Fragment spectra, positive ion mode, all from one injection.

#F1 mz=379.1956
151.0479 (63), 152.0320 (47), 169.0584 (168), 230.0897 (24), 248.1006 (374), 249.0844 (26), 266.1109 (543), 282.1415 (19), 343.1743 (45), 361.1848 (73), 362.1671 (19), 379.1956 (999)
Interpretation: Ion C16H28N4NaO5+, likely [M+Na]+ of C16H28N4O5; structure open. Observed at 52 s.
Annotated peaks: 379.1956 = precursor | 361.1848 = C16H26N4NaO4+ | 266.1109 = C10H17N3NaO4+ | 249.0844 = C10H14N2NaO4+ | 248.1006 = C10H15N3NaO3+ | 230.0897 = C10H13N3NaO2+ | 169.0584 = C5H10N2NaO3+ | 152.0320 = C5H7NNaO3+ | 151.0479 = C5H8N2NaO2+

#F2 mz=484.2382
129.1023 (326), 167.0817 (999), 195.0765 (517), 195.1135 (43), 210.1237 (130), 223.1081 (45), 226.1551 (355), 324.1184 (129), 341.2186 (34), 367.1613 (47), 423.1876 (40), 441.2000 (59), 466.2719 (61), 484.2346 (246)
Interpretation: Tentative composition C19H35N5NaO8+. Another ion of the same compound would help confirm this. Observed at 57 s.
Annotated peaks: 484.2346 = precursor | 367.1613 = C16H23N4O6+ | 324.1184 = C14H21NaO7+• | 226.1551 = C11H20N3O2+ | 223.1081 = C11H15N2O3+ | 210.1237 = C10H16N3O2+ | 195.0765 = C9H11N2O3+ | 167.0817 = C8H11N2O2+ | 129.1023 = C6H13N2O+

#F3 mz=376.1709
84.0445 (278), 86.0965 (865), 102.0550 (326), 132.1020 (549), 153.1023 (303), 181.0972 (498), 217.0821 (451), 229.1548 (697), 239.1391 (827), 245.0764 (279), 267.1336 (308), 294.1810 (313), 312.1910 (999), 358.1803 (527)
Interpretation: Ion C15H26N3O8+, likely [M+H]+ of C15H25N3O8; structure open. Observed at 59 s.
Annotated peaks: 267.1336 = C13H19N2O4+ | 245.0764 = C9H13N2O6+ | 239.1391 = C12H19N2O3+ | 229.1548 = C11H21N2O3+ | 217.0821 = C8H13N2O5+ | 181.0972 = C9H13N2O2+ | 153.1023 = C8H13N2O+ | 132.1020 = C6H14NO2+ | 102.0550 = C4H8NO2+ | 86.0965 = C5H12N+ | 84.0445 = C4H6NO+

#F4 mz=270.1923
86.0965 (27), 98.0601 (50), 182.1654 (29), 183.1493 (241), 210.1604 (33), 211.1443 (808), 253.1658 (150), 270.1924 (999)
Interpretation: [M+H]+ of C12H23N5O2; a weak lead is cyclo(L-Leu-Arg), CC(C)CC1NC(=O)C(CCCNC(=N)N)NC1=O or something close to it. Observed at 55 s.
Annotated peaks: 270.1924 = precursor | 253.1658 = C12H21N4O2+ | 211.1443 = C11H19N2O2+ | 210.1604 = C11H20N3O+ | 183.1493 = C10H19N2O+ | 98.0601 = C5H8NO+
Structure candidates for C12H23N5O2 [M+H]+, most likely first: cyclo(L-Leu-Arg), CC(C)CC1NC(=O)C(CCCNC(=N)N)NC1=O (0.36) | CCC(C)C1NC(=O)C(CCCNC(=N)N)NC1=O (in silico) (0.08) | other (0.56)

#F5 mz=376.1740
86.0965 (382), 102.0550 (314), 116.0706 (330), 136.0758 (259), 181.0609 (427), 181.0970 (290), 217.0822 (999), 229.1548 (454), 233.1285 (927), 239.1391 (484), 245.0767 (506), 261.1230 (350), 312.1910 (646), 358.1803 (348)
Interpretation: Low-mass fragments fit 136.0758 C8H10NO+, 116.0706 C5H10NO2+, 102.0550 C4H8NO2+, 86.0965 C5H12N+. Observed at 64 s.

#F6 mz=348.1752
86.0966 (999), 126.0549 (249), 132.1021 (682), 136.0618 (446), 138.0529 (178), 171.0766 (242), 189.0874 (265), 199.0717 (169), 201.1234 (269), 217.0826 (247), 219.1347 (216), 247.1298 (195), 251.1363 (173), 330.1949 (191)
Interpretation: Tentative composition C14H26N3O7+. A better scan would help confirm this. Observed at 49 s.
Annotated peaks: 247.1298 = C10H19N2O5+ | 219.1347 = C9H19N2O4+ | 217.0826 = C8H13N2O5+ | 201.1234 = C9H17N2O3+ | 199.0717 = C8H11N2O4+ | 189.0874 = C7H13N2O4+ | 171.0766 = C7H11N2O3+ | 132.1021 = C6H14NO2+ | 126.0549 = C6H8NO2+ | 86.0966 = C5H12N+

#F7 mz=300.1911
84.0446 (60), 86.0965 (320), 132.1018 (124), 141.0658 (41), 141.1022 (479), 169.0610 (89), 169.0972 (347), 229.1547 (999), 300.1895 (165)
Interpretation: [M+H]+ of C14H25N3O4; a weak lead is Ala-Pro-Ile, CCC(C)C(NC(=O)C1CCCN1C(=O)C(C)N)C(=O)O or something close to it. Observed at 67 s.
Annotated peaks: 300.1895 = precursor | 229.1547 = C11H21N2O3+ | 169.0972 = C8H13N2O2+ | 169.0610 = C7H9N2O3+ | 141.1022 = C7H13N2O+ | 141.0658 = C6H9N2O2+ | 132.1018 = C6H14NO2+ | 86.0965 = C5H12N+ | 84.0446 = C4H6NO+
Structure candidates for C14H25N3O4 [M+H]+, most likely first: Ala-Pro-Ile, CCC(C)C(NC(=O)C1CCCN1C(=O)C(C)N)C(=O)O (0.39) | Ala-Pro-Leu, CC(C)CC(NC(=O)C1CCCN1C(=O)C(C)N)C(=O)O (0.18) | other (0.43)

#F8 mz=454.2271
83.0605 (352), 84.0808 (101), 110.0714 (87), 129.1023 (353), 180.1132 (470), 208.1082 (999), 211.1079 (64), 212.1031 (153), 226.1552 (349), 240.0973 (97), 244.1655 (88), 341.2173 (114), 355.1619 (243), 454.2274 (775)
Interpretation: Low-mass fragments fit 129.1023 C6H13N2O+, 110.0714 C5H8N3+, 84.0808 C5H10N+, 83.0605 C4H7N2+. Observed at 59 s.

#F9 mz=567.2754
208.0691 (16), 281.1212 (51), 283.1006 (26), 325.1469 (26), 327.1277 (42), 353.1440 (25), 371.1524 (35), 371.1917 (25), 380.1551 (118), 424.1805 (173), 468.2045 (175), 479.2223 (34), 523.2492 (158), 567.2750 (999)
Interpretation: Ion C23H40N6NaO9+, likely [M+Na]+ of C23H40N6O9; structure open. Observed at 51 s.
Annotated peaks: 567.2750 = precursor | 479.2223 = C19H32N6NaO7+ | 424.1805 = C16H27N5NaO7+ | 353.1440 = C13H22N4NaO6+ | 327.1277 = C11H20N4NaO6+ | 325.1469 = C9H21N6O7+ | 208.0691 = C7H11N3NaO3+
Structure candidates for C23H40N6O9 [M+Na]+, most likely first: CC(C)C(NC(=O)C1CCCN1C(=O)C(NC(=O)C(CCC(N)=O)NC(=O)C(N)C(C)O)C(C)O)C(=O)O (in silico) (0.18) | other (0.82)

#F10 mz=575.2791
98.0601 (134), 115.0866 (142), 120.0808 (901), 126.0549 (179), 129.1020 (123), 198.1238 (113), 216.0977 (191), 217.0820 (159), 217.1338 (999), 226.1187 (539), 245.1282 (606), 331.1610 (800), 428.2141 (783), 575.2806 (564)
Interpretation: [M+H]+ of C27H38N6O8; probably NC(=O)CCC(NC(=O)C1CCCN1C(=O)C1CCCN1C(=O)C(N)Cc1ccccc1)C(=O)NC(CO)C(=O)O or a near isomer. Observed at 67 s.
Annotated peaks: 575.2806 = precursor | 428.2141 = C18H30N5O7+ | 331.1610 = C13H23N4O6+ | 245.1282 = C14H17N2O2+ | 226.1187 = C10H16N3O3+ | 217.1338 = C13H17N2O+ | 217.0820 = C8H13N2O5+ | 216.0977 = C8H14N3O4+ | 198.1238 = C9H16N3O2+ | 129.1020 = C6H13N2O+ | 126.0549 = C6H8NO2+ | 120.0808 = C8H10N+ | 115.0866 = C5H11N2O+ | 98.0601 = C5H8NO+
Structure candidates for C27H38N6O8 [M+H]+, most likely first: NC(=O)CCC(NC(=O)C1CCCN1C(=O)C1CCCN1C(=O)C(N)Cc1ccccc1)C(=O)NC(CO)C(=O)O (0.78) | other (0.22)

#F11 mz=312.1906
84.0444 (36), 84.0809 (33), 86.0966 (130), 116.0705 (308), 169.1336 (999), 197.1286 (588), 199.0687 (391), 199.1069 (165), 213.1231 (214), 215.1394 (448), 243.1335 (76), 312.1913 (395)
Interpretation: [M+H]+ of C15H25N3O4; a weak lead is Val-pro-pro, CC(C)C(N)C(=O)N1CCCC1C(=O)N1CCCC1C(=O)O or something close to it. Observed at 45 s.
Annotated peaks: 312.1913 = precursor | 243.1335 = C11H19N2O4+ | 215.1394 = C10H19N2O3+ | 213.1231 = C10H17N2O3+ | 199.1069 = C9H15N2O3+ | 197.1286 = C10H17N2O2+ | 169.1336 = C9H17N2O+ | 116.0705 = C5H10NO2+ | 86.0966 = C5H12N+
Structure candidates for C15H25N3O4 [M+H]+, most likely first: Val-pro-pro, CC(C)C(N)C(=O)N1CCCC1C(=O)N1CCCC1C(=O)O (0.35) | other (0.65)

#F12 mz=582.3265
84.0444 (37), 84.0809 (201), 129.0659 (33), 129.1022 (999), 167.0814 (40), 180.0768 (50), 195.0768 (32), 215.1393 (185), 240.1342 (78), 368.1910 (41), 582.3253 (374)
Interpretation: Ion C26H44N7O8+, likely [M+H]+ of C26H43N7O8; structure open. Class: Polypeptides. Observed at 47 s.
Annotated peaks: 582.3253 = precursor | 240.1342 = C11H18N3O3+ | 215.1393 = C10H19N2O3+ | 180.0768 = C8H10N3O2+ | 167.0814 = C8H11N2O2+ | 129.1022 = C6H13N2O+ | 84.0809 = C5H10N+
Structure candidates for C26H43N7O8 [M+H]+, most likely first: CC(C)C(NC(=O)C1CCCN1C(=O)C(CCCCN)NC(=O)C(CCC(N)=O)NC(=O)C1CCC(=O)N1)C(=O)O (in silico) (0.19) | other (0.81)

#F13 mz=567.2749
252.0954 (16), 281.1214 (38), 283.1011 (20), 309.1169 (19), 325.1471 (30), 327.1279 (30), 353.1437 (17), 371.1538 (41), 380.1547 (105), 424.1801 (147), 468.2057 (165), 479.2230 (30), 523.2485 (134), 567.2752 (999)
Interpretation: Ion C23H40N6NaO9+, likely [M+Na]+ of C23H40N6O9; structure open. Observed at 63 s.
Annotated peaks: 567.2752 = precursor | 523.2485 = C21H36N6NaO8+ | 468.2057 = C18H31N5NaO8+ | 424.1801 = C16H27N5NaO7+ | 380.1547 = C14H23N5NaO6+ | 353.1437 = C13H22N4NaO6+ | 327.1279 = C11H20N4NaO6+ | 283.1011 = C9H16N4NaO5+ | 252.0954 = C9H15N3NaO4+
Structure candidates for C23H40N6O9 [M+Na]+, most likely first: CC(C)C(NC(=O)C1CCCN1C(=O)C(NC(=O)C(CCC(N)=O)NC(=O)C(N)C(C)O)C(C)O)C(=O)O (in silico) (0.18) | other (0.82)

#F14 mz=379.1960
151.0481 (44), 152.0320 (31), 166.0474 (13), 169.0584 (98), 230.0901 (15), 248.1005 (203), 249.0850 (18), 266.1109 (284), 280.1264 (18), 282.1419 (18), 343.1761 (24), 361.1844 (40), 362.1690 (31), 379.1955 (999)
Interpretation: Ion C16H28N4NaO5+, likely [M+Na]+ of C16H28N4O5; structure open. Observed at 46 s.
Annotated peaks: 379.1955 = precursor | 362.1690 = C16H25N3NaO5+ | 361.1844 = C16H26N4NaO4+ | 282.1419 = C11H21N3NaO4+ | 280.1264 = C11H19N3NaO4+ | 266.1109 = C10H17N3NaO4+ | 249.0850 = C10H14N2NaO4+ | 248.1005 = C10H15N3NaO3+ | 230.0901 = C10H13N3NaO2+ | 169.0584 = C5H10N2NaO3+ | 166.0474 = C6H9NNaO3+ | 152.0320 = C5H7NNaO3+ | 151.0481 = C5H8N2NaO2+

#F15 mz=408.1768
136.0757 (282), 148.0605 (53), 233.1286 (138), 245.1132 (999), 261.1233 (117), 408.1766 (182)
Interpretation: [M+H]+ of C19H25N3O7; probably Tyr-Pro-Glu, NC(Cc1ccc(O)cc1)C(=O)N1CCCC1C(=O)NC(CCC(=O)O)C(=O)O or a near isomer. Observed at 45 s.
Annotated peaks: 408.1766 = precursor | 261.1233 = C14H17N2O3+ | 245.1132 = C10H17N2O5+ | 233.1286 = C13H17N2O2+ | 148.0605 = C5H10NO4+ | 136.0757 = C8H10NO+
Structure candidates for C19H25N3O7 [M+H]+, most likely first: Tyr-Pro-Glu, NC(Cc1ccc(O)cc1)C(=O)N1CCCC1C(=O)NC(CCC(=O)O)C(=O)O (0.77) | other (0.23)

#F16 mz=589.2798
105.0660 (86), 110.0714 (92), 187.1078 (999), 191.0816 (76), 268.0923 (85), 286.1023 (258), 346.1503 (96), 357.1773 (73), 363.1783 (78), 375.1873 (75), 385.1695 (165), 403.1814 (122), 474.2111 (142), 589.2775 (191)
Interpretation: Ion C24H41N6O11+, likely [M+H]+ of C24H40N6O11; structure open. A better scan would help confirm this. Observed at 51 s.
Annotated peaks: 589.2775 = precursor | 403.1814 = C16H27N4O8+ | 363.1783 = C16H23N6O4+ | 346.1503 = C15H24NO8+ | 268.0923 = C11H14N3O5+ | 191.0816 = C10H11N2O2+ | 187.1078 = C8H15N2O3+ | 110.0714 = C5H8N3+ | 105.0660 = C3H9N2O2+

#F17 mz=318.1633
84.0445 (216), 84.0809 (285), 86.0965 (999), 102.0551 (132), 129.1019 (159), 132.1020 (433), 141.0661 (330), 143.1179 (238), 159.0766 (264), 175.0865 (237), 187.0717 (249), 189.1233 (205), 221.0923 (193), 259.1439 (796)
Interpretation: Low-mass fragments fit 143.1179 C7H15N2O+, 132.1020 C6H14NO2+, 102.0551 C4H8NO2+, 86.0965 C5H12N+, 84.0809 C5H10N+, 84.0445 C4H6NO+. Observed at 45 s.

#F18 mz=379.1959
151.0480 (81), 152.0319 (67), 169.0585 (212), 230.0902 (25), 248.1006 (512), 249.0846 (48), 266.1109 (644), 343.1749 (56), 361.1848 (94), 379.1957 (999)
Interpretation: Ion C16H28N4NaO5+, likely [M+Na]+ of C16H28N4O5; structure open. Observed at 58 s.
Annotated peaks: 379.1957 = precursor | 361.1848 = C16H26N4NaO4+ | 266.1109 = C10H17N3NaO4+ | 249.0846 = C10H14N2NaO4+ | 248.1006 = C10H15N3NaO3+ | 169.0585 = C5H10N2NaO3+ | 152.0319 = C5H7NNaO3+ | 151.0480 = C5H8N2NaO2+

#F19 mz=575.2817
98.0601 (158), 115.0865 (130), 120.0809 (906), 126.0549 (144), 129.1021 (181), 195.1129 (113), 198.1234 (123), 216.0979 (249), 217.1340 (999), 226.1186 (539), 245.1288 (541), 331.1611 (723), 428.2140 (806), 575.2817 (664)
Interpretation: [M+H]+ of C27H38N6O8; probably NC(=O)CCC(NC(=O)C1CCCN1C(=O)C1CCCN1C(=O)C(N)Cc1ccccc1)C(=O)NC(CO)C(=O)O or a near isomer. Class: Polypeptides. Observed at 64 s.
Annotated peaks: 575.2817 = precursor | 428.2140 = C18H30N5O7+ | 331.1611 = C13H23N4O6+ | 245.1288 = C14H17N2O2+ | 226.1186 = C10H16N3O3+ | 217.1340 = C13H17N2O+ | 216.0979 = C8H14N3O4+ | 198.1234 = C9H16N3O2+ | 195.1129 = C10H15N2O2+ | 129.1021 = C6H13N2O+ | 126.0549 = C6H8NO2+ | 120.0809 = C8H10N+ | 115.0865 = C5H11N2O+ | 98.0601 = C5H8NO+
Structure candidates for C27H38N6O8 [M+H]+, most likely first: NC(=O)CCC(NC(=O)C1CCCN1C(=O)C1CCCN1C(=O)C(N)Cc1ccccc1)C(=O)NC(CO)C(=O)O (0.78) | other (0.22)

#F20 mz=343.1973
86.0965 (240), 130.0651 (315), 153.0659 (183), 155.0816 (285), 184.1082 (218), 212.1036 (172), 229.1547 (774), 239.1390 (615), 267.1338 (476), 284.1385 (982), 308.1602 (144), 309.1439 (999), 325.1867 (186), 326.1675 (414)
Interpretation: Losses from the precursor: H2O to 325.1867, H2O + NH3 to 308.1602. Low-mass fragments fit 155.0816 C7H11N2O2+, 153.0659 C7H9N2O2+, 130.0651 C9H8N+, 86.0965 C5H12N+. Observed at 67 s.

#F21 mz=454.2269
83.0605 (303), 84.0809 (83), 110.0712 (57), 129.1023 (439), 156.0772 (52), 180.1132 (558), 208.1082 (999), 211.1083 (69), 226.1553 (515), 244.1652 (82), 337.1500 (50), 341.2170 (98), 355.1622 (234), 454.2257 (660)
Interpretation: Tentative composition C18H33N5NaO7+. Another ion of the same compound would help confirm this. Observed at 63 s.
Annotated peaks: 454.2257 = precursor | 355.1622 = C15H23N4O6+ | 337.1500 = C15H21N4O5+ | 244.1652 = C11H22N3O3+ | 226.1553 = C11H20N3O2+ | 211.1083 = C10H15N2O3+ | 208.1082 = C10H14N3O2+ | 180.1132 = C9H14N3O+ | 156.0772 = C6H10N3O2+ | 129.1023 = C6H13N2O+ | 110.0712 = C5H8N3+ | 84.0809 = C5H10N+ | 83.0605 = C4H7N2+

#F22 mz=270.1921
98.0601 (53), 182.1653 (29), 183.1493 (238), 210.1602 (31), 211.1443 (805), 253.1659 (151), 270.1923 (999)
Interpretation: [M+H]+ of C12H23N5O2; a weak lead is cyclo(L-Leu-Arg), CC(C)CC1NC(=O)C(CCCNC(=N)N)NC1=O or something close to it. Class: Carboxylic acids and derivatives. Observed at 43 s.
Annotated peaks: 270.1923 = precursor | 253.1659 = C12H21N4O2+ | 211.1443 = C11H19N2O2+ | 183.1493 = C10H19N2O+ | 98.0601 = C5H8NO+
Structure candidates for C12H23N5O2 [M+H]+, most likely first: cyclo(L-Leu-Arg), CC(C)CC1NC(=O)C(CCCNC(=N)N)NC1=O (0.36) | CCC(C)C1NC(=O)C(CCCNC(=N)N)NC1=O (in silico) (0.08) | other (0.56)

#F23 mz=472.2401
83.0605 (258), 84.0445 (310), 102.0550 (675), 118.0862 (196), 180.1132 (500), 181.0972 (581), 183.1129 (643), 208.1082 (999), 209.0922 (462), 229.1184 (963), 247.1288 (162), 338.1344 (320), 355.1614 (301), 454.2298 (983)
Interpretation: Ion C20H34N5O8+, likely [M+H]+ of C20H33N5O8; structure open. Observed at 62 s.
Annotated peaks: 454.2298 = C20H32N5O7+ | 355.1614 = C15H23N4O6+ | 338.1344 = C15H20N3O6+ | 247.1288 = C10H19N2O5+ | 229.1184 = C10H17N2O4+ | 209.0922 = C10H13N2O3+ | 208.1082 = C10H14N3O2+ | 183.1129 = C9H15N2O2+ | 181.0972 = C9H13N2O2+ | 180.1132 = C9H14N3O+ | 118.0862 = C5H12NO2+ | 102.0550 = C4H8NO2+ | 84.0445 = C4H6NO+ | 83.0605 = C4H7N2+
Structure candidates for C20H33N5O8 [M+H]+, most likely first: CC(C)C(NC(=O)C(CCC(=O)O)NC(=O)C1CCCN1C(=O)C(N)CCC(N)=O)C(=O)O (in silico) (0.13) | CC(C)C(NC(=O)C(CCC(=O)O)NC(=O)C(CCC(N)=O)NC(=O)C1CCCN1)C(=O)O (in silico) (0.03) | other (0.84)

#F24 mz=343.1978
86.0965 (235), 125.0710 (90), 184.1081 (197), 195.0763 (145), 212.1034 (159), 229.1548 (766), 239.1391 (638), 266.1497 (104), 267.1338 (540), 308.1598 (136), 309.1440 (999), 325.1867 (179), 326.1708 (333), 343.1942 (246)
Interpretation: Tentative composition C15H27N4O5+. Observed at 61 s.
Annotated peaks: 343.1942 = precursor | 326.1708 = C15H24N3O5+ | 325.1867 = C15H25N4O4+ | 308.1598 = C15H22N3O4+ | 267.1338 = C13H19N2O4+ | 266.1497 = C13H20N3O3+ | 239.1391 = C12H19N2O3+ | 229.1548 = C11H21N2O3+ | 212.1034 = C9H14N3O3+ | 195.0763 = C9H11N2O3+ | 184.1081 = C8H14N3O2+ | 125.0710 = C6H9N2O+ | 86.0965 = C5H12N+

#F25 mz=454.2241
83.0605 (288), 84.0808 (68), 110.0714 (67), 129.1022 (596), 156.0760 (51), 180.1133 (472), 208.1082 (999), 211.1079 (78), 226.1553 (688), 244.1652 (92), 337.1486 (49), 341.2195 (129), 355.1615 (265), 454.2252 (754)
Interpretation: Low-mass fragments fit 129.1022 C6H13N2O+, 110.0714 C5H8N3+, 84.0808 C5H10N+, 83.0605 C4H7N2+. Observed at 65 s.

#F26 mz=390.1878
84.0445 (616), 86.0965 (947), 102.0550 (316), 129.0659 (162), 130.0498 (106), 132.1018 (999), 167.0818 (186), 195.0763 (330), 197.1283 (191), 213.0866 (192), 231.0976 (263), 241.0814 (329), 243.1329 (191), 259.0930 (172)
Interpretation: [M+H]+ of C16H27N3O8; a weak lead is Glu-Glu-Leu, CC(C)CC(NC(=O)C(CCC(=O)O)NC(=O)C(N)CCC(=O)O)C(=O)O or something close to it. Class: Polypeptides. Observed at 66 s.
Annotated peaks: 259.0930 = C10H15N2O6+ | 241.0814 = C10H13N2O5+ | 231.0976 = C9H15N2O5+ | 213.0866 = C9H13N2O4+ | 197.1283 = C10H17N2O2+ | 195.0763 = C9H11N2O3+ | 167.0818 = C8H11N2O2+ | 132.1018 = C6H14NO2+ | 130.0498 = C5H8NO3+ | 129.0659 = C5H9N2O2+ | 102.0550 = C4H8NO2+ | 86.0965 = C5H12N+ | 84.0445 = C4H6NO+
Structure candidates for C16H27N3O8 [M+H]+, most likely first: Glu-Glu-Leu, CC(C)CC(NC(=O)C(CCC(=O)O)NC(=O)C(N)CCC(=O)O)C(=O)O (0.34) | Glu-Glu-Ile, CCC(C)C(NC(=O)C(CCC(=O)O)NC(=O)C(N)CCC(=O)O)C(=O)O (0.10) | other (0.56)

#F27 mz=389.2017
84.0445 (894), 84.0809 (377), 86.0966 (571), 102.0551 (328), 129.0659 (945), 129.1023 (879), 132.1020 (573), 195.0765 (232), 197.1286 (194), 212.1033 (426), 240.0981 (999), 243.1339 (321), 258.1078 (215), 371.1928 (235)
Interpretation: Low-mass fragments fit 132.1020 C6H14NO2+, 129.1023 C6H13N2O+, 129.0659 C5H9N2O2+, 102.0551 C4H8NO2+, 86.0966 C5H12N+, 84.0809 C5H10N+, 84.0445 C4H6NO+. Formula candidates: C16H29N4O7+ (score 0.41, explains 97%). Observed at 62 s.

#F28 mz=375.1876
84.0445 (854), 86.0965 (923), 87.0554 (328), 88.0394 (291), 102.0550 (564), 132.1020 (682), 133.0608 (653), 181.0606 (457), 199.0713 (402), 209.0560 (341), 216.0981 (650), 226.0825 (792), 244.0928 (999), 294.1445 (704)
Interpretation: [M+H]+ of C15H26N4O7; a weak lead is Asp-Gln-Ile, CCC(C)C(NC(=O)C(CCC(N)=O)NC(=O)C(N)CC(=O)O)C(=O)O or something close to it. Observed at 49 s.
Annotated peaks: 294.1445 = C14H20N3O4+ | 244.0928 = C9H14N3O5+ | 226.0825 = C9H12N3O4+ | 216.0981 = C8H14N3O4+ | 199.0713 = C8H11N2O4+ | 181.0606 = C8H9N2O3+ | 133.0608 = C4H9N2O3+ | 132.1020 = C6H14NO2+ | 102.0550 = C4H8NO2+ | 88.0394 = C3H6NO2+ | 87.0554 = C3H7N2O+ | 86.0965 = C5H12N+ | 84.0445 = C4H6NO+

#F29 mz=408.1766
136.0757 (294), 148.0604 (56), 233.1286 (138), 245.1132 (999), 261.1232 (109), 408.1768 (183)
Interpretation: [M+H]+ of C19H25N3O7; probably Tyr-Pro-Glu, NC(Cc1ccc(O)cc1)C(=O)N1CCCC1C(=O)NC(CCC(=O)O)C(=O)O or a near isomer. Observed at 51 s.
Annotated peaks: 408.1768 = precursor | 261.1232 = C14H17N2O3+ | 245.1132 = C10H17N2O5+ | 233.1286 = C13H17N2O2+ | 148.0604 = C5H10NO4+ | 136.0757 = C8H10NO+
Structure candidates for C19H25N3O7 [M+H]+, most likely first: Tyr-Pro-Glu, NC(Cc1ccc(O)cc1)C(=O)N1CCCC1C(=O)NC(CCC(=O)O)C(=O)O (0.77) | other (0.23)

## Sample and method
Source: Bacillus subtilis
MS platform: Q-Exactive
Study design: LC-MS/MS data from Bacillus subtilis cultures used as test data for an MZmine and GNPS tutorial. The design compares a wild type with a surfactin (srf) knockout and a post-interaction sample.
Genotype: surfactin (srf) knockout
Dataset: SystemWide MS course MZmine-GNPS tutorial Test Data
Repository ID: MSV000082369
